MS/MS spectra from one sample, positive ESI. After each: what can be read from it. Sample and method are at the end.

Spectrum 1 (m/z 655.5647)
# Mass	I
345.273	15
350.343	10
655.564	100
Best ion formula, uncertain: C43H75O4+. A better scan would help confirm this. Retention time: 10.5 min.

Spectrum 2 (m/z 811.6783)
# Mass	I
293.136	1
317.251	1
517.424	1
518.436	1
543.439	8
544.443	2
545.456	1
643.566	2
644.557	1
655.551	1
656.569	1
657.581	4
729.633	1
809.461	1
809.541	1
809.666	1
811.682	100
Best ion formula, uncertain: C50H92NaO6+. Retention time: 11.0 min.
Peak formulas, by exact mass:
- 811.682 C50H92NaO6+ (precursor)
- 729.633 C45H86NaO5+
- 643.566 C42H75O4+
- 545.456 C35H61O4+
- 293.136 C14H22NaO5+

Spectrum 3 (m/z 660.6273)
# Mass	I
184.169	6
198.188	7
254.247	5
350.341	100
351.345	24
Formula candidates: C43H82NO3+ (score 0.20, explains 58%). Retention time: 9.7 min.

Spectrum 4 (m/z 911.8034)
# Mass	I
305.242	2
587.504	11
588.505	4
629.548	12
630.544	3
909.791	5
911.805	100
Best ion formula, uncertain: C59H107O6+. (p = 0.54). Retention time: 11.0 min.
Peak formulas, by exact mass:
- 911.805 C59H107O6+ (precursor)
- 629.548 C41H73O4+
- 587.504 C38H67O4+

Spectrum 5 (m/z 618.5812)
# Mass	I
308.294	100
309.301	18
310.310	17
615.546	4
Formula candidates: C40H76NO3+ (score 0.65, explains 51%). The first would be C40H75NO3 as [M+H]+. If C40H76NO3+: assigned ions: 310.310 C20H40NO+, 308.294 C20H38NO+. Retention time: 9.5 min.

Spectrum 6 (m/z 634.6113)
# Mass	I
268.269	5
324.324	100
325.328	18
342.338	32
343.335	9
Best ion formula, uncertain: C41H80NO3+. (p = 0.71). Retention time: 10.0 min.
Peak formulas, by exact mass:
- 343.335 C25H43+
- 342.338 C21H44NO2+
- 324.324 C21H42NO+

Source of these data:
MS platform: maXis
Method: LC-MS/MS, maXis Q-ToF, positive mode
Run type: standard
Material: synthetic acyl ester mixture with fatty acid C20:1
Data set: Synthetic mixtures of acyl esters
Accession: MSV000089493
